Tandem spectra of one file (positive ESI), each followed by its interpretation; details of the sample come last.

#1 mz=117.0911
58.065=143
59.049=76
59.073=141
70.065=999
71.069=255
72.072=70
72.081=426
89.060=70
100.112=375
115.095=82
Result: Fragments with one fitting formula: 89.060 C4H9O2+, 72.081 C4H10N+, 70.065 C4H8N+, 59.049 C3H7O+, 58.065 C3H8N+. Possible markers: 70.065 (proline immonium). Eluted at 266 s. Collision energy 40.

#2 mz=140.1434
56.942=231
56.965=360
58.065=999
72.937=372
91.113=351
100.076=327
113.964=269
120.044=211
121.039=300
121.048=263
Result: Ion formula C9H18N+; adduct and structure open. Much of the strong signal is not assigned to this ion. The spectrum may be mixed. Eluted at 264 s. Collision energy 40.

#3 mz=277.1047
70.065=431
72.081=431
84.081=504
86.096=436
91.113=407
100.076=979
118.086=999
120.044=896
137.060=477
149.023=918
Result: Fragments with one fitting formula: 137.060 C8H9O2+, 118.086 C5H12NO2+, 100.076 C5H10NO+, 86.096 C5H12N+, 84.081 C5H10N+, 72.081 C4H10N+, 70.065 C4H8N+. Possible markers: 86.096 (leucine or isoleucine immonium), 84.081 (lysine or pipecolate immonium), 70.065 (proline immonium). Eluted at 269 s. Collision energy 40.

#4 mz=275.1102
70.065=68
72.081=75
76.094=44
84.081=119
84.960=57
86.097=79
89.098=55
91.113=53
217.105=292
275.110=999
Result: Fragments with one fitting formula: 86.097 C5H12N+, 84.081 C5H10N+, 72.081 C4H10N+, 70.065 C4H8N+. Possible markers: 86.097 (leucine or isoleucine immonium), 84.081 (lysine or pipecolate immonium), 70.065 (proline immonium). Eluted at 271 s. Collision energy 40.

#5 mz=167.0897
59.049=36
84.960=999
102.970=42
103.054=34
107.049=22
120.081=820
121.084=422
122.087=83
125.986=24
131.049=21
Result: Ion formula C9H12NO2+; adduct and structure open. The selected precursor is its M+1 isotope peak. The spectrum may be mixed. Eluted at 268 s. Collision energy 40.

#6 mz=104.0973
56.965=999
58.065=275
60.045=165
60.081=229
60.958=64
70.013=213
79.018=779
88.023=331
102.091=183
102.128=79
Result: Not annotated. The spectrum may be mixed. Eluted at 272 s. Collision energy 40.

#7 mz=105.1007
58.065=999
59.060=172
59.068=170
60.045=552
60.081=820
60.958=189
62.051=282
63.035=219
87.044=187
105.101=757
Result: Precursor loses C2H6O to 59.060. Fragments with one fitting formula: 60.081 C3H10N+, 60.045 C2H6NO+, 58.065 C3H8N+. Eluted at 272 s. Collision energy 40.

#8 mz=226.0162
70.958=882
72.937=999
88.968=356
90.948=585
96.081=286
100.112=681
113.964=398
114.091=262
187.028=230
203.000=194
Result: No annotation. Eluted at 274 s. Collision energy 40.

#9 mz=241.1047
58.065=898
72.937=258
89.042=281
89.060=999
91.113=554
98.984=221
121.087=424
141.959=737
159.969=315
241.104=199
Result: Fragments with one fitting formula: 89.060 C4H9O2+, 58.065 C3H8N+. Possible markers: 89.060 (polyethylene glycol unit). Eluted at 270 s. Collision energy 40.

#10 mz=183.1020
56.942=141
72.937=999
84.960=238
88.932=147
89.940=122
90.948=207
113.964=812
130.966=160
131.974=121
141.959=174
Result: Likely inorganic or metal-containing ion. Confidence 0.80. The spectrum may be mixed. Eluted at 272 s. Collision energy 40.

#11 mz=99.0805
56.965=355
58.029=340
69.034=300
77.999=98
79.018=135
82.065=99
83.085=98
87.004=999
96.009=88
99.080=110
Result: Fragments with one fitting formula: 83.085 C6H11+, 69.034 C4H5O+. The spectrum may be mixed. Eluted at 272 s. Collision energy 40.

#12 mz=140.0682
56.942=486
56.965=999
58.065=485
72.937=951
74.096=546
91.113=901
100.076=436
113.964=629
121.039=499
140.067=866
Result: Fragments with one fitting formula: 100.076 C5H10NO+, 58.065 C3H8N+. The spectrum may be mixed. Eluted at 274 s. Collision energy 40.

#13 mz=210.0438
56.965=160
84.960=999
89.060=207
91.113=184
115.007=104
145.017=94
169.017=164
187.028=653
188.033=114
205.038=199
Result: Fragments with one fitting formula: 89.060 C4H9O2+. Possible markers: 89.060 (polyethylene glycol unit). Eluted at 274 s. Collision energy 40.

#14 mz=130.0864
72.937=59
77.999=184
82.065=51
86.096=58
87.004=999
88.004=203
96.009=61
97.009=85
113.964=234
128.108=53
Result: Ion formula probably C6H12NO2+. Much of the strong signal is not assigned to this ion. The spectrum may be mixed. Eluted at 272 s. Collision energy 40.

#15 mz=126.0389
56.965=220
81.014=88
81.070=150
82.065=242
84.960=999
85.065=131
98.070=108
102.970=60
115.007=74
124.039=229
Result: No confident match or formula. The spectrum may be mixed. Eluted at 273 s. Collision energy 40.

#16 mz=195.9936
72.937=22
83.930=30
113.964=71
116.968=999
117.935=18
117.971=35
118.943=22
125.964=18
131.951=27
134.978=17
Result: Likely inorganic or metal-containing ion. Confidence 0.65. The spectrum may be mixed. Eluted at 268 s. Collision energy 40.

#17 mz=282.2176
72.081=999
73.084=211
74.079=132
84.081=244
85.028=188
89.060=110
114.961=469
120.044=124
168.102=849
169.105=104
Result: Fragments with one fitting formula: 89.060 C4H9O2+, 85.028 C4H5O2+, 84.081 C5H10N+, 72.081 C4H10N+. Possible markers: 84.081 (lysine or pipecolate immonium). Eluted at 263 s. Collision energy 40.

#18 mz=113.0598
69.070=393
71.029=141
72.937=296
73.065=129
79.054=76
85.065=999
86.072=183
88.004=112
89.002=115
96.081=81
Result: Precursor loses CO to 85.065, CO2 to 69.070. Fragments with one fitting formula: 85.065 C5H9O+, 79.054 C6H7+, 73.065 C4H9O+, 69.070 C5H9+. Eluted at 273 s. Collision energy 40.

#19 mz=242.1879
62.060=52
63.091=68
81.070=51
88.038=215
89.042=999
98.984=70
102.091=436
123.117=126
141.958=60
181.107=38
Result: Fragments with one fitting formula: 123.117 C9H15+, 102.091 C5H12NO+, 81.070 C6H9+, 62.060 C2H8NO+. Eluted at 263 s. Collision energy 40.

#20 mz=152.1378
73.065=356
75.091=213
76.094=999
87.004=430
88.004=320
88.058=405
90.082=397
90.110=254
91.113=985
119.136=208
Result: Unknown. The spectrum may be mixed. Eluted at 272 s. Collision energy 40.

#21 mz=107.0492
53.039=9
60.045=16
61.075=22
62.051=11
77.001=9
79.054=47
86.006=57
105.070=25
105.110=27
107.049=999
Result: Ion formula probably C7H7O+. Eluted at 269 s. Collision energy 40.

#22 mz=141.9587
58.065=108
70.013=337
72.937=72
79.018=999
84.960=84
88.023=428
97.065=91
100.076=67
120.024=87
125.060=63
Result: No confident match or formula. Eluted at 263 s. Collision energy 40.

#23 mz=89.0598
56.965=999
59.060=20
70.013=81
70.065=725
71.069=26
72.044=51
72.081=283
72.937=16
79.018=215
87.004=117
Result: Unknown. The spectrum may be mixed. Eluted at 266 s. Collision energy 40.

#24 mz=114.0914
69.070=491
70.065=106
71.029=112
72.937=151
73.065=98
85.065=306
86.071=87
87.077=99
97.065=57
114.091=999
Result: C6H12NO+; most likely C6H11NO as [M+H]+. No structure assigned. Confidence 0.83. Eluted at 273 s. Collision energy 40.
Fragment ions: 114.091 = C6H12NO+ (precursor) | 97.065 = C6H9O+ (loss of NH3) | 85.065 = C5H9O+ (loss of CH3N) | 73.065 = C4H9O+ (loss of C2H3N) | 70.065 = C4H8N+ (loss of C2H4O) | 69.070 = C5H9+ (loss of CH3NO)

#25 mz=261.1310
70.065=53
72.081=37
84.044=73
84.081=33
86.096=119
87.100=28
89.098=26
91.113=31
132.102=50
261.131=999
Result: Fragments with one fitting formula: 132.102 C6H14NO2+, 86.096 C5H12N+, 84.081 C5H10N+, 84.044 C4H6NO+, 72.081 C4H10N+, 70.065 C4H8N+. Possible markers: 86.096 (leucine or isoleucine immonium), 84.081 (lysine or pipecolate immonium), 84.044 (glutamate or glutamine fragment). Eluted at 265 s. Collision energy 40.

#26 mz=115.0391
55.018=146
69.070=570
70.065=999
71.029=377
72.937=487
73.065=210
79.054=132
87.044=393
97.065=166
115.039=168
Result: Precursor loses CO to 87.044. Fragments with one fitting formula: 87.044 C4H7O2+, 55.018 C3H3O+. The spectrum may be mixed. Eluted at 270 s. Collision energy 40.

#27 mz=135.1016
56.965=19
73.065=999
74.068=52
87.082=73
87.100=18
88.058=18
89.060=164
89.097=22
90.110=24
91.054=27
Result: C6H15O3+; most likely C6H14O3 as [M+H]+. No structure assigned. A better scan would help confirm this. Confidence 0.84. Eluted at 274 s. Collision energy 40.
Fragment ions: 89.060 = C4H9O2+ (loss of C2H6O) | 73.065 = C4H9O+ (loss of C2H6O2)
Chance of each structure for C6H14O3 [M+H]+: 0.44 Diglyme, COCCOCCOC | 0.15 2-(2-Ethoxyethoxy)ethanol, CCOCCOCCO | 0.41 other

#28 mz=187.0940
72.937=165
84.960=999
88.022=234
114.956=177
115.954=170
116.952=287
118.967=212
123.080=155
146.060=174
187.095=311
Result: Unassigned. Eluted at 268 s. Collision energy 40.

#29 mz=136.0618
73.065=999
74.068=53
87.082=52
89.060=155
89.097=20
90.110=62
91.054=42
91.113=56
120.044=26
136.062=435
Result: Fragments with one fitting formula: 89.060 C4H9O2+, 73.065 C4H9O+. Possible markers: 89.060 (polyethylene glycol unit). The spectrum may be mixed. Eluted at 269 s. Collision energy 40.

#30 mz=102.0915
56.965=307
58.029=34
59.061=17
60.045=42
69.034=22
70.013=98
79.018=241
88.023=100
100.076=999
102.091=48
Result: Fragments with one fitting formula: 100.076 C5H10NO+. The spectrum may be mixed. Eluted at 271 s. Collision energy 40.

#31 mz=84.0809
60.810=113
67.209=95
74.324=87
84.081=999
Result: Ion formula C5H10N+; adduct and structure open. May be an in-source fragment. Eluted at 267 s. Collision energy 40.

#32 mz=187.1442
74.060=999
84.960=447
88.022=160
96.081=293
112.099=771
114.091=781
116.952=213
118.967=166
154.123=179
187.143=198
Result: C9H19N2O2+; most likely C9H18N2O2 as [M+H]+. No structure assigned. Confidence 0.83. Eluted at 264 s. Collision energy 40.
Fragment ions: 187.143 = C9H19N2O2+ (precursor) | 114.091 = C6H12NO+ (loss of C3H7NO) | 96.081 = C6H10N+ (loss of C3H9NO2) | 74.060 = C3H8NO+ (loss of C6H11NO)
Chance of each structure for C9H18N2O2 [M+H]+: 0.24 CC1(C)CC(=NO)CC(C)(C)N1O | 0.11 5-ethyl-3-hydroxy-2,2,4,4-tetramethyl-1-oxidoimidazol-1-ium, CCC1=[N+]([O-])C(C)(C)N(O)C1(C)C | 0.07 3-hydroxy-2,2,4,4,6-pentamethyl-1-oxido-5H-pyrimidin-1-ium, CC1=[N+]([O-])C(C)(C)N(O)C(C)(C)C1 | 0.05 CC1=[N+]([O-])C(C)C(C)N(O)C1(C)C | 0.53 other

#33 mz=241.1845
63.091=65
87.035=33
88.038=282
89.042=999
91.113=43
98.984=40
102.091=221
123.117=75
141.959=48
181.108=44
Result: Not annotated. Eluted at 263 s. Collision energy 40.

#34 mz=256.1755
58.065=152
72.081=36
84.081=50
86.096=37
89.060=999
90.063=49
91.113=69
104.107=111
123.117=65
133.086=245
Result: [M+NH4]+ of C10H22O6; best candidate, uncertain: pentaethylene glycol, OCCOCCOCCOCCOCCO. Confidence 0.53. Eluted at 265 s. Collision energy 40.
Fragment ions: 133.086 = C6H13O3+ (loss of C4H13NO3) | 123.117 = C9H15+ (loss of CH11NO6) | 89.060 = C4H9O2+ (loss of C6H17NO4)
Chance of each structure for C10H22O6 [M+NH4]+: 0.53 pentaethylene glycol, OCCOCCOCCOCCOCCO | 0.47 other

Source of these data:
Species: Caenorhabditis elegans
Sample: method: positive mode; treatment: heat shock; extract: Unfractionated
Study: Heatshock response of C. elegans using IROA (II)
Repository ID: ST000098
